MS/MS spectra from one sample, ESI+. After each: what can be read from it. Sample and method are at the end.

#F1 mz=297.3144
strong (>30%): 97.1012 [C7H13+] 83.0857 [C6H11+] 95.0856 [C7H11+] 85.1013 [C6H13+] 111.1168 [C8H15+ (loss of C12H26O)] 81.0700 [C6H9+]
medium (5-30%): 109.1012 [C8H13+ (loss of C12H28O)] 121.1011 135.1168 257.2474 149.1326 107.0855 93.0699 123.1168 125.1325 [C9H17+ (loss of C11H24O)] 279.2358 97.0649 98.1045 247.2422 103.0756 163.1483 111.0808 137.1340 125.0975 139.1118 133.1011 153.1278 79.0543
Assignment: Tentative composition C20H41O+. Confidence 0.78. It comes off at 0.3 min.

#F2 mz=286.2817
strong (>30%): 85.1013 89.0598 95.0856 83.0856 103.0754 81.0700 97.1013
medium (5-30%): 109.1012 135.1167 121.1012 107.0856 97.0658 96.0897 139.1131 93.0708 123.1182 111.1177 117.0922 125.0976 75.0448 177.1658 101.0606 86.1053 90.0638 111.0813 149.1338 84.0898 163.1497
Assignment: Fragments with one fitting formula: 85.1013 C6H13+, 83.0856 C6H11+, 81.0700 C6H9+, 75.0448 C3H7O2+. No confident formula. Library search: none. It comes off at 0.2 min.

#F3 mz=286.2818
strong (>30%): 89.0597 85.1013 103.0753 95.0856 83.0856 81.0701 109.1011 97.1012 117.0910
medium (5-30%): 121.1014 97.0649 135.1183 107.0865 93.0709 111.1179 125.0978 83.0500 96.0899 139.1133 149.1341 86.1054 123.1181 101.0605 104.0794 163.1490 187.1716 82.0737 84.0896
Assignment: Fragments with one fitting formula: 85.1013 C6H13+, 83.0856 C6H11+, 83.0500 C5H7O+, 81.0701 C6H9+. No confident formula. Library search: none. It comes off at 0.3 min.

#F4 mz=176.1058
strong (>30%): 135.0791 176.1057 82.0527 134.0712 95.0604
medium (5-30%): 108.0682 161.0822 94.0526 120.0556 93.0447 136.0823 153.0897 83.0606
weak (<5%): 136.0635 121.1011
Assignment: Fragments with one fitting formula: 134.0712 C7H8N3+, 120.0556 C6H6N3+. No confident formula. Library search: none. It comes off at 0.3 min.

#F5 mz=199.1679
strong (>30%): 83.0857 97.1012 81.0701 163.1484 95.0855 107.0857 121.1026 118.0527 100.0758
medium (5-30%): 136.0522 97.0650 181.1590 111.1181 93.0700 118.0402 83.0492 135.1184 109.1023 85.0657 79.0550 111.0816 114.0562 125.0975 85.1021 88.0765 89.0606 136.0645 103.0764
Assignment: Fragments with one fitting formula: 97.1012 C7H13+, 97.0650 C6H9O+, 95.0855 C7H11+, 83.0857 C6H11+, 83.0492 C5H7O+, 81.0701 C6H9+. No confident formula. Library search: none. It comes off at 0.3 min.

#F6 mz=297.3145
strong (>30%): 97.1012 [C7H13+] 83.0857 [C6H11+] 95.0856 [C7H11+] 85.1013 [C6H13+] 81.0701 [C6H9+] 111.1168 [C8H15+ (loss of C12H26O)] 109.1012 [C8H13+ (loss of C12H28O)]
medium (5-30%): 121.1012 135.1168 107.0856 257.2468 149.1326 123.1168 125.1324 [C9H17+ (loss of C11H24O)] 97.0649 93.0698 247.2461 279.2361 111.0805 98.1045 163.1486 139.1118 79.0544 125.0962 103.0754 265.2525 137.1323 [C10H17+ (loss of C10H24O)] 84.0897
Assignment: Tentative composition C20H41O+. Confidence 0.78. It comes off at 0.2 min.

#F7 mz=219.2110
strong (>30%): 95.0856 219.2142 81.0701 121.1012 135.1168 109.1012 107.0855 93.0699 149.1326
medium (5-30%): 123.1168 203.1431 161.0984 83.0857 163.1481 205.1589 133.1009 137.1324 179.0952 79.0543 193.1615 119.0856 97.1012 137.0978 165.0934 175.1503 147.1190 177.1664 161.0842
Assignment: Losses from the precursor: C4H8 to 163.1481. Ranked ion formulas (unconfirmed): C16H27+ (score 0.63, explains 81%). Under C16H27+: fragment formulas: 163.1481 C12H19+, 137.1324 C10H17+, 133.1009 C10H13+, 119.0856 C9H11+, 109.1012 C8H13+, 107.0855 C8H11+, 97.1012 C7H13+, 95.0856 C7H11+, 93.0699 C7H9+, 83.0857 C6H11+, 81.0701 C6H9+, 79.0543 C6H7+. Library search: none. It comes off at 0.4 min.

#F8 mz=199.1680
strong (>30%): 83.0857 [C6H11+ (loss of C6H12O2)] 97.1012 [C7H13+ (loss of C5H10O2)] 81.0701 [C6H9+ (loss of C6H14O2)] 163.1481 [C12H19+ (loss of 2 H2O)] 95.0855 [C7H11+ (loss of C5H12O2)]
medium (5-30%): 107.0855 [C8H11+ (loss of C4H12O2)] 93.0699 [C7H9+ (loss of C5H14O2)] 136.0522 121.1013 100.0756 97.0649 [C6H9O+ (loss of C6H14O)] 118.0527 181.1588 [C12H21O+ (loss of H2O)] 111.1180 118.0402 111.0807 [C7H11O+ (loss of C5H12O)] 109.1014 [C8H13+ (loss of C4H10O2)] 79.0546 [C6H7+ (loss of C6H16O2)] 125.0977 135.1184 164.1535 83.0499 [C5H7O+ (loss of C7H16O)] 89.0606 88.0766 114.0561 136.0644 84.0897 123.1180
Assignment: Ion formula C12H23O2+; adduct and structure open. This scan alone may not settle the call. Confidence 0.93. It comes off at 0.2 min.

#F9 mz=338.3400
strong (>30%): 97.1012 [C7H13+] 83.0857 [C6H11+] 338.3413 [C22H44NO+ (precursor)] 95.0855 [C7H11+] 81.0701 [C6H9+] 111.1169 [C8H15+] 109.1012 [C8H13+] 85.1013 [C6H13+] 135.1169 321.3148 [C22H41O+ (loss of NH3)] 121.1010
medium (5-30%): 303.3038 [C22H39+ (loss of H2O + NH3)] 149.1324 97.0648 [C6H9O+] 123.1168 107.0855 [C8H11+] 100.0758 [C5H10NO+] 114.0925 125.0962 [C8H13O+] 93.0700 [C7H9+] 111.0805 [C7H11O+] 163.1485 [C12H19+ (loss of C10H25NO)] 139.1120 [C9H15O+ (loss of C13H29N)] 125.1325 [C9H17+] 322.3239 128.1070 [C7H14NO+] 137.1341 86.0609 [C4H8NO+]
Assignment: C22H44NO+; most likely C22H43NO as [M+H]+. No structure assigned. Class: Fatty Acyls. Confidence 0.97. It comes off at 0.4 min.

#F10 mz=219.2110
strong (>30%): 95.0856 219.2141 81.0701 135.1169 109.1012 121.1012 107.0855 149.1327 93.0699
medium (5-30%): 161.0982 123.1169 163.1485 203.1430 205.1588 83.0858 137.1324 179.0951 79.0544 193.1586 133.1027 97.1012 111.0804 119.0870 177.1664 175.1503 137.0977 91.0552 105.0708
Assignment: Losses from the precursor: C4H8 to 163.1485. Ranked ion formulas (unconfirmed): C16H27+ (score 0.55, explains 76%). Under C16H27+: peaks explained: 163.1485 C12H19+, 137.1324 C10H17+, 109.1012 C8H13+, 107.0855 C8H11+, 105.0708 C8H9+, 97.1012 C7H13+, 95.0856 C7H11+, 93.0699 C7H9+, 91.0552 C7H7+, 83.0858 C6H11+, 81.0701 C6H9+, 79.0544 C6H7+. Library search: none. It comes off at 0.3 min.

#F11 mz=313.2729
strong (>30%): 313.2732 [C19H37O3+ (precursor)] 95.0856 [C7H11+] 85.1013 [C6H13+] 81.0700 [C6H9+] 109.1012 [C8H13+] 83.0857 [C6H11+] 97.1012 [C7H13+]
medium (5-30%): 121.1026 123.1183 111.1180 93.0708 [C7H9+] 135.1179 205.1978 137.1342 223.2096 107.0867 97.0657 [C6H9O+] 149.1338 103.0764 [C5H11O2+] 111.0809 [C7H11O+] 86.1050 89.0604
weak (<5%): 117.0920 [C6H13O2+ (loss of C13H24O)] 297.2474 219.2146 99.0815 [C6H11O+] 79.0551 [C6H7+] 85.0654 [C5H9O+]
Assignment: Likely the lipid MG 16:0 (C19H38O4, [M+H-H2O]+). Confidence 0.78. It comes off at 0.3 min.

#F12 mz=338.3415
strong (>30%): 97.1012 [C7H13+] 338.3412 [C22H44NO+ (precursor)] 83.0857 [C6H11+] 95.0856 [C7H11+] 81.0700 [C6H9+] 111.1181 85.1013 [C6H13+] 135.1169 321.3154 [C22H41O+ (loss of NH3)] 121.1012 109.1013 [C8H13+] 303.3044 [C22H39+ (loss of H2O + NH3)] 149.1325
medium (5-30%): 114.0914 [C6H12NO+] 107.0868 125.0963 [C8H13O+] 111.0805 [C7H11O+] 123.1169 93.0700 [C7H9+] 97.0660 163.1503 100.0769 86.0602 [C4H8NO+] 128.1086 139.1134 137.1342 153.1292 177.1661
Assignment: C22H44NO+; most likely C22H43NO as [M+H]+. No structure assigned. Class: Fatty Acyls. Confidence 0.97. It comes off at 0.2 min.

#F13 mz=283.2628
strong (>30%): 83.0857 [C6H11+] 97.1012 [C7H13+ (loss of C11H22O2)] 95.0856 [C7H11+ (loss of C11H24O2)] 81.0701 [C6H9+] 85.1013 [C6H13+ (loss of C12H22O2)] 135.1169 149.1326 121.1012 247.2419 [C18H31+ (loss of 2 H2O)] 109.1012 [C8H13+ (loss of C10H22O2)] 107.0856 [C8H11+ (loss of C10H24O2)] 93.0699 [C7H9+ (loss of C11H26O2)] 97.0649 [C6H9O+ (loss of C12H26O)] 163.1482 111.1168 [C8H15+ (loss of C10H20O2)] 139.1118 [C9H15O+ (loss of C9H20O)] 111.0805 [C7H11O+ (loss of C11H24O)] 265.2523 [C18H33O+ (loss of H2O)] 125.0961 [C8H13O+ (loss of C10H22O)]
medium (5-30%): 153.1274 [C10H17O+ (loss of C8H18O)] 177.1639 123.1168 167.1432 [C11H19O+ (loss of C7H16O)] 191.1795 79.0544 [C6H7+] 248.2451 129.0910 [C7H13O2+ (loss of C11H22)] 89.0598
Assignment: C18H35O2+; most likely C18H34O2 as [M+H]+. No structure assigned. Class: Fatty Acyls. Confidence 0.87. It comes off at 0.3 min.

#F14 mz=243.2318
strong (>30%): 243.2318 [C15H31O2+ (precursor)] 89.0598 85.1013 [C6H13+ (loss of C9H18O2)] 103.0754 [C5H11O2+ (loss of C10H20)] 95.0856 [C7H11+ (loss of C8H20O2)] 83.0857 [C6H11+ (loss of C9H20O2)] 81.0701 [C6H9+ (loss of C9H22O2)] 109.1012 [C8H13+ (loss of C7H18O2)]
medium (5-30%): 97.1013 [C7H13+ (loss of C8H18O2)] 117.0910 [C6H13O2+ (loss of C9H18)] 135.1169 101.0609 121.1026 87.0451 [C4H7O2+ (loss of C11H24)] 149.1326 123.1170 83.0494 [C5H7O+ (loss of C10H24O)] 97.0649 [C6H9O+ (loss of C9H22O)] 107.0858 [C8H11+ (loss of C7H20O2)] 93.0710 125.0964 [C8H13O+ (loss of C7H18O)] 131.1068 [C7H15O2+ (loss of C8H16)] 205.1958 111.0817 111.1181 153.1295 75.0450 [C3H7O2+ (loss of C12H24)] 163.1505
Assignment: Tentatively the lipid FA 15:0 (C15H30O2, [M+H]+). Confidence 0.65. It comes off at 0.4 min.

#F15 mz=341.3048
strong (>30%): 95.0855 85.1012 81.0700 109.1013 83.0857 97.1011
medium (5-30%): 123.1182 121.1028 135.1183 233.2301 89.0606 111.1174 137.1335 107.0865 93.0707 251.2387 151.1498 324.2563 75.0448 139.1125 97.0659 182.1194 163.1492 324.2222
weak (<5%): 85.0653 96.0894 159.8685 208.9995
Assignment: Ranked ion formulas (unconfirmed): C21H41O3+ (score 0.78, explains 67%). Under C21H41O3+: main product ions: 163.1492 C12H19+, 139.1125 C9H15O+, 137.1335 C10H17+, 111.1174 C8H15+, 109.1013 C8H13+, 107.0865 C8H11+, 97.1011 C7H13+, 95.0855 C7H11+, 93.0707 C7H9+, 85.1012 C6H13+, 85.0653 C5H9O+, 83.0857 C6H11+, 81.0700 C6H9+, 75.0448 C3H7O2+. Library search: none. It comes off at 0.4 min.

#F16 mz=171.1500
strong (>30%): 171.1494 [C9H19N2O+ (precursor)] 89.0710 [C3H9N2O+ (loss of C6H10)] 83.0857 [C6H11+ (loss of C3H8N2O)] 97.1012 [C7H13+ (loss of C2H6N2O)]
medium (5-30%): 135.1167 95.0856 [C7H11+ (loss of C2H8N2O)] 153.1274 81.0700 [C6H9+ (loss of C3H10N2O)] 97.0648 [C6H9O+ (loss of C3H10N2)] 107.0855 [C8H11+ (loss of CH8N2O)] 93.0699 [C7H9+ (loss of C2H10N2O)] 111.1167 [C8H15+ (loss of CH4N2O)] 109.1012 [C8H13+ (loss of CH6N2O)] 79.0544 [C6H7+ (loss of C3H12N2O)] 111.0803 [C7H11O+ (loss of C2H8N2)] 83.0494 [C5H7O+ (loss of C4H12N2)] 96.0888 87.0449 84.0897 132.0574
weak (<5%): 103.0763 82.0740 85.1019 [C6H13+ (loss of C3H6N2O)]
Assignment: C9H19N2O+; most likely C9H18N2O as [M+H]+. No structure assigned. This scan alone may not settle the call. Confidence 0.79. It comes off at 0.4 min.

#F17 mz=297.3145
strong (>30%): 97.1012 [C7H13+] 83.0857 [C6H11+] 95.0856 [C7H11+] 85.1013 [C6H13+] 111.1168 [C8H15+ (loss of C12H26O)] 81.0700 [C6H9+] 109.1012 [C8H13+ (loss of C12H28O)]
medium (5-30%): 121.1012 135.1169 123.1168 257.2475 93.0699 107.0856 149.1326 125.1325 [C9H17+ (loss of C11H24O)] 279.2319 163.1483 98.1055 103.0753 97.0648 111.0804 137.1324 [C10H17+ (loss of C10H24O)] 265.2526 247.2413 125.0977 139.1118 219.2113 79.0543
Assignment: Tentative composition C20H41O+. Confidence 0.78. It comes off at 0.4 min.

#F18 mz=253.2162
strong (>30%): 83.0857 [C6H11+ (loss of C10H18O2)] 97.1012 [C7H13+ (loss of C9H16O2)] 219.2109 81.0700 [C6H9+ (loss of C10H20O2)] 135.1168 95.0855 [C7H11+ (loss of C9H18O2)] 149.1325 121.1012 85.1013 [C6H13+ (loss of C10H16O2)] 107.0855 [C8H11+ (loss of C8H18O2)] 163.1482 [C12H19+ (loss of C4H10O2)] 109.1012 [C8H13+ (loss of C8H16O2)] 93.0699 [C7H9+ (loss of C9H20O2)] 97.0648 [C6H9O+ (loss of C10H20O)] 237.2213 139.1116 [C9H15O+ (loss of C7H14O)]
medium (5-30%): 125.0960 [C8H13O+ (loss of C8H16O)] 111.0804 [C7H11O+ (loss of C9H18O)] 123.1168 111.1168 [C8H15+ (loss of C8H14O2)] 153.1274 [C10H17O+ (loss of C6H12O)] 89.0598 103.0754 [C5H11O2+ (loss of C11H18)] 167.1431 [C11H19O+ (loss of C5H10O)] 220.2141 79.0544 [C6H7+ (loss of C10H22O2)] 137.1325 [C10H17+ (loss of C6H12O2)] 177.1639 [C13H21+ (loss of C3H8O2)]
Assignment: Tentative composition C16H29O2+. Confidence 0.74. It comes off at 0.3 min.

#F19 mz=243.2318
strong (>30%): 243.2318 [C15H31O2+ (precursor)] 89.0598 85.1013 [C6H13+ (loss of C9H18O2)] 103.0754 [C5H11O2+ (loss of C10H20)] 95.0856 [C7H11+ (loss of C8H20O2)] 83.0856 [C6H11+ (loss of C9H20O2)] 81.0701 [C6H9+ (loss of C9H22O2)]
medium (5-30%): 109.1011 [C8H13+ (loss of C7H18O2)] 97.1012 [C7H13+ (loss of C8H18O2)] 117.0910 [C6H13O2+ (loss of C9H18)] 101.0597 [C5H9O2+ (loss of C10H22)] 135.1169 97.0649 [C6H9O+ (loss of C9H22O)] 121.1012 93.0701 [C7H9+ (loss of C8H22O2)] 87.0442 [C4H7O2+ (loss of C11H24)] 123.1183 107.0855 [C8H11+ (loss of C7H20O2)] 131.1069 [C7H15O2+ (loss of C8H16)] 149.1326 75.0444 [C3H7O2+ (loss of C12H24)] 111.0817 83.0492 [C5H7O+ (loss of C10H24O)] 139.1136 125.0964 [C8H13O+ (loss of C7H18O)] 205.1985 111.1168 [C8H15+ (loss of C7H16O2)] 202.1082
Assignment: Tentatively the lipid FA 15:0 (C15H30O2, [M+H]+). Confidence 0.65. It comes off at 0.3 min.

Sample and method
Listed for the study as a whole: Homo sapiens, Propionibacterium acnes
Instrument: Q Exactive
Study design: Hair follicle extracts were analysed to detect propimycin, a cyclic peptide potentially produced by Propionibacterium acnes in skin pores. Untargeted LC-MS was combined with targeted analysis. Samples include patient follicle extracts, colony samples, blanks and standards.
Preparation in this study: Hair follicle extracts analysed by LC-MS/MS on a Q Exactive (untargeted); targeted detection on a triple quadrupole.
Dataset: hair follicles propimycin detection
Keywords: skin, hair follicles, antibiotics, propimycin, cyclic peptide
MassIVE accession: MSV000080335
